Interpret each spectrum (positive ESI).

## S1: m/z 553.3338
> 50 %: 326.207
20–50 %: 229.154 [C11H21N2O3+] 553.332 [precursor]
5–20 %: 327.207 230.155 200.139 [C9H18N3O2+] 325.185
≤ 5 %: 529.314 220.148 328.213 183.153 244.127 211.044 215.143 327.173 342.090 201.145 183.118
Assignment: [M+H]+ of C26H44N6O7; a weak lead is CCC(C)C(NC(=O)C(N)CC(N)=O)C(=O)N1CCCC1C(=O)N1CCCC1C(=O)NC(CC(C)C)C(=O)O or something close to it. Likely class: Polypeptides. (p = 0.52). tR 2.9 min.
Possible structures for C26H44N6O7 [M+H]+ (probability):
- CCC(C)C(NC(=O)C(N)CC(N)=O)C(=O)N1CCCC1C(=O)N1CCCC1C(=O)NC(CC(C)C)C(=O)O 0.17
- CC(C)CC(NC(=O)C1CCCN1C(=O)C1CCCN1C(=O)C(NC(=O)C(N)CCC(N)=O)C(C)C)C(=O)O (in silico) 0.05
- CCC(C)C(NC(=O)C1CCCN1C(=O)C1CCCN1C(=O)C(NC(=O)C(N)CC(N)=O)C(C)CC)C(=O)O (in silico) 0.03
- not listed 0.75

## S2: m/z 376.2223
> 50 %: 376.221 [precursor] 229.156
20–50 %: 245.126 [C14H17N2O2+ (C6H13NO2 lost)]
5–20 %: 217.140 120.084 244.138
≤ 5 %: 263.157 90.051 183.147 [C10H19N2O+ (C10H11NO3 lost)] 213.161 168.136 [C10H18NO+] 310.153 [C18H20N3O2+ (C2H10O2 lost)] 358.222 293.123 300.195 [C19H26NO2+ (CH4N2O2 lost)] 230.152 [C15H20NO+ (C5H10N2O3 lost)] 263.124 [C15H19O4+ (C5H11N3 lost)] 323.103
Assignment: Ion formula probably C20H30N3O4+. (p = 0.51). tR 2.9 min.
Possible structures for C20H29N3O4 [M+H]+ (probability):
- Phe-Pro-Ile, CCC(C)C(NC(=O)C1CCCN1C(=O)C(N)Cc1ccccc1)C(=O)O 0.34
- CC(C)C(NC(=O)C1CCN(C(=O)C(N)Cc2ccccc2)CC1)C(=O)O 0.10
- not listed 0.56

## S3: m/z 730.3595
> 50 %: 730.361 [precursor] 244.164 [C11H22N3O3+]
5–20 %: 340.133 488.277 217.134 226.159 459.206 245.120
≤ 5 %: 527.290 341.142 245.147 [C11H21N2O4+] 129.108 487.201 175.118 302.160 573.315 515.226 603.335
Assignment: C35H52N7O8S+; most likely C35H51N7O8S as [M+H]+. No structure assigned. Likely class: Polypeptides. This scan alone may not settle the call. (p = 0.92). tR 3.0 min.
Possible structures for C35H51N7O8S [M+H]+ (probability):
- CSCCC(NC(=O)C1CCC(=O)N1)C(=O)N1CCCC1C(=O)NC(Cc1ccccc1)C(=O)N1CCCC1C(=O)NC(CCCCN)C(=O)O (in silico) 0.20
- not listed 0.80

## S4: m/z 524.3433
> 50 %: 197.132 [C15H17+] 169.133 [C9H17N2O+] 524.346 [precursor] 409.283
20–50 %: 312.194 [C15H26N3O4+] 408.195 261.129 [C19H17O+] 198.128 [C14H16N+] 317.144 [C12H21N4O6+] 211.152 310.218 [C14H32NO6+] 134.041
5–20 %: 170.143 314.192 [C16H28NO5+] 116.074 263.139 [C14H19N2O3+] 243.134 [C11H19N2O4+] 466.999
Assignment: Ion formula probably C26H46N5O6+. This scan alone may not settle the call. (p = 0.78). tR 3.0 min.
Possible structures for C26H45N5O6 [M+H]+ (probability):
- CC(C)CC(NC(=O)C(N)C(C)C)C(=O)N1CCCC1C(=O)NC(C(=O)N1CCCC1C(=O)O)C(C)C 0.13
- CC(C)CC(NC(=O)C(NC(=O)C1CCCN1C(=O)C(N)C(C)C)C(C)C)C(=O)N1CCCC1C(=O)O 0.04
- CCC(C)C(N)C(=O)NC(C(=O)N1CCCC1C(=O)NC(C(=O)N1CCCC1C(=O)O)C(C)C)C(C)C (in silico) 0.04
- not listed 0.79

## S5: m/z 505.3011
> 50 %: 229.152 [C11H21N2O3+]
5–20 %: 230.155 249.153 [C9H21N4O4+] 245.123 [C9H17N4O4+] 217.078 155.157 229.108 262.105 [C14H16NO4+] 261.120 505.307 107.064 309.149 364.123 121.075 [C7H9N2+] 212.149
≤ 5 %: 110.070 [C5H8N3+] 258.124 188.073
Assignment: [M+H]+ of C26H40N4O6; a weak lead is CCC(C)C(NC(=O)C1CCCN1C(=O)C(NC(=O)C(N)Cc1ccc(O)cc1)C(C)CC)C(=O)O or something close to it. This scan alone may not settle the call. (p = 0.52). tR 3.0 min.
Possible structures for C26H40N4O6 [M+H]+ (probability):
- CCC(C)C(NC(=O)C1CCCN1C(=O)C(NC(=O)C(N)Cc1ccc(O)cc1)C(C)CC)C(=O)O 0.34
- CCC(C)C(NC(=O)C1CCCN1C(=O)C(CC(C)C)NC(=O)C(N)Cc1ccc(O)cc1)C(=O)O (in silico) 0.03
- not listed 0.63

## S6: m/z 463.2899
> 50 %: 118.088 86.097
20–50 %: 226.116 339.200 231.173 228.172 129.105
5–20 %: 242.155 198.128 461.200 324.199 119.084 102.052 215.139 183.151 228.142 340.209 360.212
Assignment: Small ions: 86.097 C5H12N+. Commonly read as 86.097 (leucine or isoleucine immonium), though other structures fit. tR 3.1 min.

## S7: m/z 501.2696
> 50 %: 272.160 [C13H18N7+] 215.140
20–50 %: 385.250 197.129 [C10H17N2O2+] 421.178 169.135 292.134 [C19H18NO2+]
5–20 %: 181.096 386.244 136.076 [C8H10NO+] 216.139 [C14H18NO+] 275.103 258.110 [C11H12N7O+] 127.093 339.243 202.089 229.158 [C16H21O+] 326.177
Assignment: Ion formula probably C27H33N8O2+. This scan alone may not settle the call. (p = 0.68). tR 3.1 min.
Possible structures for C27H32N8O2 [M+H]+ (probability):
- CCc1nc(N)nc(N)c1-c1ccc(OCCCOc2ccc(-c3c(N)nc(N)nc3CC)cc2)cc1 0.24
- not listed 0.76

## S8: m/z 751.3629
> 50 %: 751.370 [precursor] 263.140
20–50 %: 261.124 326.174 [C20H24NO3+]
5–20 %: 489.238 233.133 360.190 392.184 344.160 490.239 264.140 [C18H18NO+] 262.126 265.117 136.081 234.132 429.009 390.162 588.297
Assignment: C38H51N6O10+; most likely C38H50N6O10 as [M+H]+. No structure assigned. This scan alone may not settle the call. (p = 0.83). tR 3.1 min.
Possible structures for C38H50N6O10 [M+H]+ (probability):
- CC(C)C(NC(=O)C1CCCN1C(=O)C(N)Cc1ccc(O)cc1)C(=O)NC(CCC(=O)O)C(=O)N1CCCC1C(=O)NC(Cc1ccccc1)C(=O)O 0.43
- CC(C)C(NC(=O)C(N)Cc1ccc(O)cc1)C(=O)N1CCCC1C(=O)NC(CCC(=O)O)C(=O)N1CCCC1C(=O)NC(Cc1ccccc1)C(=O)O 0.09
- not listed 0.48

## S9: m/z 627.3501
> 50 %: 627.346 [precursor] 383.230
20–50 %: 229.155 [C11H21N2O3+]
5–20 %: 286.172 [C8H24N5O6+] 245.126 217.130 384.236 287.178 230.157 337.224 244.125 [C5H18N5O6+] 385.235 251.120 [C9H19N2O6+]
≤ 5 %: 195.112 [C10H15N2O2+] 215.119 [C13H15N2O+] 341.185 575.267 211.143 [C11H19N2O2+]
Assignment: C32H47N6O7+; most likely C32H46N6O7 as [M+H]+. No structure assigned. (p = 0.75). tR 3.1 min.
Possible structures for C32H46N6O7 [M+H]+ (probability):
- Isoleucine, L-prolyl-phenylalanyl-prolylglycyl-prolyl-, CCC(C)C(NC(=O)C1CCCN1C(=O)CNC(=O)C1CCCN1C(=O)C(Cc1ccccc1)NC(=O)C1CCCN1)C(=O)O 0.40
- not listed 0.60

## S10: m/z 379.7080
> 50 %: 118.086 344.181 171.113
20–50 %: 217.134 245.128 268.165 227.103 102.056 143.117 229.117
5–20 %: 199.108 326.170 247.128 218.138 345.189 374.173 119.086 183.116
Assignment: Small ions: 118.086 C5H12NO2+, 102.056 C4H8NO2+. tR 3.2 min.

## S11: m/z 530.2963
> 50 %: 229.154 [C11H21N2O3+] 530.297 [precursor]
5–20 %: 230.158 155.082 [C7H11N2O2+] 302.150 [C16H20N3O3+] 127.086 [C6H11N2O+] 284.138 [C16H18N3O2+] 376.222
≤ 5 %: 303.154 183.149 274.155
Assignment: [M+H]+ of C27H39N5O6; a weak lead is CCC(C)C(NC(=O)C1CCCN1C(=O)CNC(=O)C1CCCN1C(=O)C(N)Cc1ccccc1)C(=O)O or something close to it. Likely class: Polypeptides. (p = 0.52). tR 3.2 min.
Possible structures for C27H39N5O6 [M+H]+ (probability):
- CCC(C)C(NC(=O)C1CCCN1C(=O)CNC(=O)C1CCCN1C(=O)C(N)Cc1ccccc1)C(=O)O 0.36
- CC(C)CC(NC(=O)C1CCCN1C(=O)CNC(=O)C1CCCN1C(=O)C(N)Cc1ccccc1)C(=O)O (in silico) 0.08
- CCC(C)C(NC(=O)C1CCCN1C(=O)C(Cc1ccccc1)NC(=O)C1CCCN1C(=O)CN)C(=O)O 0.04
- not listed 0.52

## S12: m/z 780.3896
> 50 %: 780.391 [precursor]
20–50 %: 681.326
5–20 %: 552.282 409.215 512.221 683.330 530.296 682.314 217.132 635.316 198.121 585.174 173.132 [C13H17+] 245.141 [C13H17N4O+] 519.226 509.226 681.247 316.185
Assignment: Ion formula probably C37H55N7NaO10+. Another ion of the same compound would help confirm this. (p = 0.71). tR 3.2 min.

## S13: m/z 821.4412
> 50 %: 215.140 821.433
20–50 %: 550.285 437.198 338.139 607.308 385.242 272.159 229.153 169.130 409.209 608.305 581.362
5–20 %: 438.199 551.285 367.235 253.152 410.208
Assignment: C38H61N8O12+; most likely C38H60N8O12 as [M+H]+. No structure assigned. (p = 0.88). tR 3.2 min.
Possible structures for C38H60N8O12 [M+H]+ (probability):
- CC(C)CC(NC(=O)C(NC(=O)C1CCCN1C(=O)C(CCC(=O)O)NC(=O)C1CCC(=O)N1)C(C)C)C(=O)NCC(=O)N1CCCC1C(=O)NC(C(=O)O)C(C)C (in silico) 0.20
- not listed 0.80

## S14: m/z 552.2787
> 50 %: 552.279 [precursor]
20–50 %: 439.196 115.963
5–20 %: 342.145 245.136 195.076 457.288 276.111 251.149 479.266 315.137 [C20H20NaO2+] 527.517 228.908 229.157 183.144 343.125 296.143 116.055
Assignment: C27H39N5NaO6+; most likely C27H39N5O6 as [M+Na]+. No structure assigned. This scan alone may not settle the call. (p = 0.84). tR 3.3 min.
Possible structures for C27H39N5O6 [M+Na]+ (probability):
- CCC(C)C(NC(=O)C1CCCN1C(=O)C(Cc1ccccc1)NC(=O)C1CCCN1C(=O)CN)C(=O)O 0.39
- CC(C)CC(NC(=O)C1CCCN1C(=O)C(Cc1ccccc1)NC(=O)C1CCCN1C(=O)CN)C(=O)O 0.09
- not listed 0.52

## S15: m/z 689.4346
> 50 %: 229.153 689.438 [precursor]
20–50 %: 251.153 [C17H19N2+]
5–20 %: 211.143 223.154 461.289 230.160 [C9H20N5O2+] 226.121 [C15H16NO+] 428.220 439.303 183.153 269.112 377.201 233.090 433.289 278.153 244.134 245.120
Assignment: Ion formula probably C34H57N8O7+. (p = 0.58). tR 3.3 min.
Possible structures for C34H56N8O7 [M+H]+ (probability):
- CC(C)CC(N)C(=O)NC(Cc1cnc[nH]1)C(=O)NC(CC(C)C)C(=O)N1CCCC1C(=O)NC(CC(C)C)C(=O)N1CCCC1C(=O)O 0.32
- CC(C)CC(NC(=O)C1CCCN1C(=O)C(CC(C)C)NC(=O)C1CCCN1C(=O)C(CC(C)C)NC(=O)C(N)Cc1cnc[nH]1)C(=O)O 0.07
- not listed 0.61

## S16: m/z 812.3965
> 50 %: 261.118 774.895 480.095 330.337 [C20H44NO2+] 397.164 745.574 809.991 559.278 198.129 215.133 699.336 229.157 244.084 308.158 700.305
20–50 %: 286.134 155.120 379.154
Assignment: [M+Na]+ of C41H55N7O9; a weak lead is CCC(C)C(NC(=O)C1CCCN1C(=O)CNC(=O)C1CCCN1C(=O)C(Cc1ccccc1)NC(=O)C1CCCN1C(=O)C(N)Cc1ccc(O)cc1)C(=O)O or something close to it. Another ion of the same compound would help confirm this. (p = 0.57). tR 3.4 min.

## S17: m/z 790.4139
> 50 %: 790.413 [precursor]
20–50 %: 383.225 229.154 [C11H21N2O3+]
5–20 %: 286.174 217.128 [C8H17N4O3+] 384.230 155.080 244.122 [C5H18N5O6+] 390.188 245.125 287.167 262.130 233.130
≤ 5 %: 324.160 261.113 534.280 365.204 230.162
Assignment: [M+H]+ of C41H55N7O9; a weak lead is CCC(C)C(NC(=O)C1CCCN1C(=O)CNC(=O)C1CCCN1C(=O)C(Cc1ccccc1)NC(=O)C1CCCN1C(=O)C(N)Cc1ccc(O)cc1)C(=O)O or something close to it. (p = 0.69). tR 3.5 min.
Possible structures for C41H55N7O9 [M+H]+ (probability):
- CCC(C)C(NC(=O)C1CCCN1C(=O)CNC(=O)C1CCCN1C(=O)C(Cc1ccccc1)NC(=O)C1CCCN1C(=O)C(N)Cc1ccc(O)cc1)C(=O)O 0.69
- not listed 0.31

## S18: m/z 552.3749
> 50 %: 552.378 [precursor]
20–50 %: 229.156 211.142
5–20 %: 183.150 [C10H19N2O+] 324.223 133.970 342.239
≤ 5 %: 421.297 219.076 [C11H11N2O3+] 526.989 230.152 [C15H20NO+] 411.688 229.926 120.081 [C8H10N+] 519.495 184.150 355.949 439.305
Assignment: Ion formula probably C28H50N5O6+. (p = 0.62). tR 3.5 min.
Possible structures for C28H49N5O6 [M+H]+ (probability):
- CCC(C)C(N)C(=O)N1CCCC1C(=O)NC(C(=O)N1CCCC1C(=O)NC(C(=O)O)C(C)CC)C(C)CC (in silico) 0.19
- not listed 0.81

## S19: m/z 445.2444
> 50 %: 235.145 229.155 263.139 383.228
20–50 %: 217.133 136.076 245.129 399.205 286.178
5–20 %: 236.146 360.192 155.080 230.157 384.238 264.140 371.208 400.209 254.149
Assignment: Ranked ion formulas (unconfirmed): C23H33N4O5+ (score 0.10, explains 97%). Mass differences fit C2H6O to 399.205. tR 3.6 min.

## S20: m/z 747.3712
> 50 %: 233.130 632.312 376.188
20–50 %: 747.379 261.127
5–20 %: 234.127 [C17H16N+] 604.307 [C33H42N5O6+ (C6H9NO3 lost)] 377.193 441.243 633.311 197.134 345.148 490.271 279.130 [C9H19N4O6+] 282.170 561.753 233.097 582.893
Assignment: C39H51N6O9+; most likely C39H50N6O9 as [M+H]+. No structure assigned. Likely class: Polypeptides. This scan alone may not settle the call. (p = 0.87). tR 3.7 min.

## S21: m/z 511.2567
> 50 %: 255.112 [C15H15N2O2+] 283.106 227.116
20–50 %: 380.162 228.124 [C11H18NO4+] 229.152 [C11H21N2O3+]
5–20 %: 283.064 [C10H11N4O6+] 115.090 284.108 256.104 494.156 217.132 [C13H17N2O+] 130.069 377.090 381.172 397.216 256.126 [C11H18N3O4+] 493.238 [C27H33N4O5+ (H2O lost)]
Assignment: Ion formula probably C27H35N4O6+. (p = 0.64). tR 3.9 min.

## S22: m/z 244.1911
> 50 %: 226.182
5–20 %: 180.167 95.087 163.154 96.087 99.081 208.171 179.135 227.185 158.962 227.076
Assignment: The ion is C13H26NO3+. This scan alone may not settle the call. tR 4.1 min.

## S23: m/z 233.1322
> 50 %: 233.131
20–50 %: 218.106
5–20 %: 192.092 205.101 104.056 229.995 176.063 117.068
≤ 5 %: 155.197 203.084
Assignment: The ion is C18H17+. This scan alone may not settle the call. tR 4.1 min.

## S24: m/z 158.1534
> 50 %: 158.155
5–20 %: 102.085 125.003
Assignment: Ion formula probably C9H20NO+. This scan alone may not settle the call. tR 4.4 min.

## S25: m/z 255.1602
> 50 %: 195.137 [C12H19O2+ (C2H4O2 lost)]
20–50 %: 181.073
5–20 %: 194.918 139.135 199.039 196.141
Assignment: C14H23O4+; most likely C14H22O4 as [M+H]+. No structure assigned. This scan alone may not settle the call. (p = 0.82). tR 4.5 min.

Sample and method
Species: Staphylococcus aureus
Mass spectrometer: maXis
Preparation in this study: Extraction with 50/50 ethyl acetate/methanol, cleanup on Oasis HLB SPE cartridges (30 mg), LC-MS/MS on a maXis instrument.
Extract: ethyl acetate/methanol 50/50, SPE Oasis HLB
Clinical group: atopic dermatitis
Material: bacterial isolate extract
Dataset: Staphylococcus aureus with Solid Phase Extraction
